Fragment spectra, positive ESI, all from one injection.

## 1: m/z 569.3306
strong (>30%): 569.3296 [C28H50NaO10+ (precursor)]
medium (5-30%): 97.1016 [C7H13+] 107.0858 [C8H11+] 125.0962 183.0995 [C8H16NaO3+] 189.1120 [C9H17O4+] 211.0939 [C9H16NaO4+] 227.1274 [C12H19O4+] 381.2248 [C19H34NaO6+ loss of C9H16O4] 409.2195 [C20H34NaO7+ loss of C8H16O3]
weak (<5%): 83.0861 [C6H11+] 181.1222 [C11H17O2+] 382.2279 410.2219
What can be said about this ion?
Tentative composition C28H50NaO10+. It comes off at 283 s.

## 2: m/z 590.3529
strong (>30%): 97.1016 [C7H13+] 123.0806 125.0963 189.1121 [C9H17O4+] 227.1277 [C12H19O4+] 369.2274 [C20H33O6+] 413.2167 [C21H33O8+ loss of C8H19NO3] 555.3146 [C29H47O10+ loss of H2O + NH3]
medium (5-30%): 81.0705 [C6H9+] 83.0861 [C6H11+] 95.0860 [C7H11+] 107.0859 [C8H11+] 245.1381 [C12H21O5+] 385.2212 [C20H33O7+]
Which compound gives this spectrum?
Tentative composition C29H52NO11+. It comes off at 283 s.

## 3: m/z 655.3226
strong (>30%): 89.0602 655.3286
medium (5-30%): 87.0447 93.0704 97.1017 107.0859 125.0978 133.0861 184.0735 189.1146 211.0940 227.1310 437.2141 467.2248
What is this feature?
Low-mass fragments fit 133.0861 C6H13O3+, 107.0859 C8H11+, 97.1017 C7H13+, 93.0704 C7H9+, 89.0602 C4H9O2+, 87.0447 C4H7O2+. Possible markers: 133.0861 (polyethylene glycol unit), 89.0602 (polyethylene glycol unit). It comes off at 283 s.

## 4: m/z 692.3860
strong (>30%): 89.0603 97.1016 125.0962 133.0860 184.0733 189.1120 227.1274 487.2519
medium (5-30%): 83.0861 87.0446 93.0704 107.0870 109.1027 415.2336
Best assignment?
Low-mass fragments fit 133.0860 C6H13O3+, 97.1016 C7H13+, 93.0704 C7H9+, 89.0603 C4H9O2+, 87.0446 C4H7O2+, 83.0861 C6H11+. Possible markers: 133.0860 (polyethylene glycol unit), 89.0603 (polyethylene glycol unit). It comes off at 284 s.

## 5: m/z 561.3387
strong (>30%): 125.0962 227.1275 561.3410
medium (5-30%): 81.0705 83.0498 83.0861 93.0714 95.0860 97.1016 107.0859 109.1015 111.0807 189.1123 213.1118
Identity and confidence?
Tentative formulas, best first: C27H49N2O10+ (score 0.39, explains 91%). Low-mass fragments fit 111.0807 C7H11O+, 109.1015 C8H13+, 107.0859 C8H11+, 97.1016 C7H13+, 95.0860 C7H11+, 83.0861 C6H11+, 83.0498 C5H7O+, 81.0705 C6H9+. It comes off at 285 s.

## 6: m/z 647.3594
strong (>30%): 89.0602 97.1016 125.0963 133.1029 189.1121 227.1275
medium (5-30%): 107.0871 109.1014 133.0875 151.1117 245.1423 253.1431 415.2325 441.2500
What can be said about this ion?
Low-mass fragments fit 151.1117 C10H15O+, 109.1014 C8H13+, 97.1016 C7H13+, 89.0602 C4H9O2+. Possible markers: 89.0602 (polyethylene glycol unit). It comes off at 285 s.

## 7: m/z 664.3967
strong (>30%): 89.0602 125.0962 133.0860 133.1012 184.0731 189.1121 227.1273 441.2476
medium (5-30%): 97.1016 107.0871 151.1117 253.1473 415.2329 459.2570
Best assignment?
Low-mass fragments fit 151.1117 C10H15O+, 133.1012 C10H13+, 133.0860 C6H13O3+, 97.1016 C7H13+, 89.0602 C4H9O2+. Possible markers: 133.0860 (polyethylene glycol unit), 89.0602 (polyethylene glycol unit). It comes off at 285 s.

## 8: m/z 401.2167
strong (>30%): 83.0861 [C6H11+] 97.1016 [C7H13+] 125.0962 175.0967 [C8H15O4+] 270.2426
medium (5-30%): 107.0859 [C8H11+] 111.0443 [C6H7O2+] 111.0807 [C7H11O+] 129.0547 [C6H9O3+] 147.0670 189.1120 [C9H17O4+] 201.1120 [C10H17O4+] 213.1117 [C11H17O4+ loss of C9H16O4] 227.1311
Identity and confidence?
Tentative composition C20H33O8+. This scan alone may not settle the call. It comes off at 285 s.

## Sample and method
Source: Homo sapiens
MS platform: Q Exactive
Study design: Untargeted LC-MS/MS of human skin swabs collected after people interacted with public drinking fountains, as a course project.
Material: skin swab
Data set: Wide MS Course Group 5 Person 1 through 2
